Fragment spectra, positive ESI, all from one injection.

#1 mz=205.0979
• 91.0550 → 33.81 (C7H7+ (C4H6N2O2 lost))
• 115.0548 → 57.13 (C9H7+ (C2H6N2O2 lost))
• 116.0588 → 23.03
• 117.0585 → 62.74
• 118.0658 → 96.44 (C8H8N+ (C3H5NO2 lost))
• 130.0662 → 36.94 (C9H8N+ (C2H5NO2 lost))
• 132.0826 → 23.86
• 142.0649 → 38.92 (C10H8N+ (CH5NO2 lost))
• 143.0739 → 100.00
• 146.0581 → 32.32 (C9H8NO+ (C2H5NO lost))
Assignment: [M+H]+ of C11H12N2O2; best candidate, uncertain: Tryptophan, NC(Cc1c[nH]c2ccccc12)C(=O)O. RT 194 s.
Chance of each structure for C11H12N2O2 [M+H]+: Tryptophan, NC(Cc1c[nH]c2ccccc12)C(=O)O: 0.51 | none of these: 0.49

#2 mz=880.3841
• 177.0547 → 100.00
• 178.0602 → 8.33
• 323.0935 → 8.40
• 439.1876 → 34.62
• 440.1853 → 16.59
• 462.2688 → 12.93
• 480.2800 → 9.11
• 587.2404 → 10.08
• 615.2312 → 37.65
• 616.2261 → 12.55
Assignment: Best ion formula, uncertain: C48H55N4O12+. What was isolated is the M+1 isotope of that ion. RT 282 s.

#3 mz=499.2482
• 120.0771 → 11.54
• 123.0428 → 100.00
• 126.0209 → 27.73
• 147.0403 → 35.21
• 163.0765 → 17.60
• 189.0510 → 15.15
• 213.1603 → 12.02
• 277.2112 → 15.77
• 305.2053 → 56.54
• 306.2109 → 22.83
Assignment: Best ion formula, uncertain: C25H39O10+. A better scan would help confirm this. Some main peaks are unassigned, so the spectrum may be mixed. RT 323 s.

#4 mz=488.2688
• 86.0972 → 39.06 (C5H12N+)
• 91.0547 → 8.20 (C7H7+)
• 116.0691 → 100.00 (C5H10NO2+)
• 117.0720 → 10.90
• 120.0820 → 10.60 (C8H10N+)
• 129.0987 → 7.75
• 184.0795 → 9.53 (C5H14NO6+)
• 189.1229 → 6.52 (C8H17N2O3+)
• 232.1322 → 22.31 (C14H18NO2+)
• 425.3015 → 7.84
Assignment: Best ion formula, uncertain: C26H38N3O6+. A better scan would help confirm this. RT 339 s.

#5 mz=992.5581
• 86.0971 → 4.42 (C5H12N+)
• 116.0700 → 61.43 (C5H10NO2+)
• 117.0746 → 7.46
• 229.1542 → 3.67
• 345.2115 → 3.65
• 373.2068 → 42.97
• 374.2118 → 12.49
• 488.2684 → 43.99
• 489.2753 → 10.26
• 510.2515 → 100.00
Assignment: Best ion formula, uncertain: C52H78N7O12+. Another ion of the same compound would help confirm this. RT 341 s.

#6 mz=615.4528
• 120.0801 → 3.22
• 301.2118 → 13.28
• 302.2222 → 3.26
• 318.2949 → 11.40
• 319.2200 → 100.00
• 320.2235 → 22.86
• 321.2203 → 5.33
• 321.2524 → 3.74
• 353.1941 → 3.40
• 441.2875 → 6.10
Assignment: The ion is C36H64NaO6+. A better scan would help confirm this. Some main peaks are unassigned, so the spectrum may be mixed. RT 407 s.

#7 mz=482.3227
• 95.0849 → 4.57 (C7H11+)
• 98.9842 → 6.69 (H4O4P+)
• 155.0099 → 7.65 (C3H8O5P+)
• 173.0202 → 3.59
• 267.2622 → 3.18
• 310.3084 → 28.66 (C20H40NO+ (C3H9O6P lost))
• 311.3136 → 5.95
• 341.3017 → 100.00 (C21H41O3+ (C2H8NO4P lost))
• 342.3054 → 27.12
• 343.3100 → 3.82
Assignment: A weak lead: LPE 18:0, C23H48NO7P, [M+H]+. Another ion of the same compound would help confirm this. RT 433 s.

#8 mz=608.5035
• 105.0704 → 5.29 (C8H9+)
• 131.0853 → 5.13 (C10H11+)
• 143.1072 → 5.68 (C8H15O2+)
• 175.1410 → 6.84
• 262.2512 → 100.00 (C18H32N+)
• 263.2586 → 13.68
• 280.2572 → 12.99
• 281.2701 → 6.06
• 282.2750 → 8.09
• 300.3111 → 8.24
Assignment: A weak lead: Cer 40:8;O2, C40H65NO3, [M+H]+. A better scan would help confirm this. RT 606 s.

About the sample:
Organism or sample type: Mus musculus
MS platform: maXis
Sample: method: C18 reverse phase, ESI positive, maXis Impact HD; background: antibiotic treated (ampicillin, vancomycin, neomycin, metronidazole); treatment: gavage of Glycocholic acid; material: ileum; extract: methanol-water (7:3); health: healthy
Project: Antibiotic Mice All Tissue
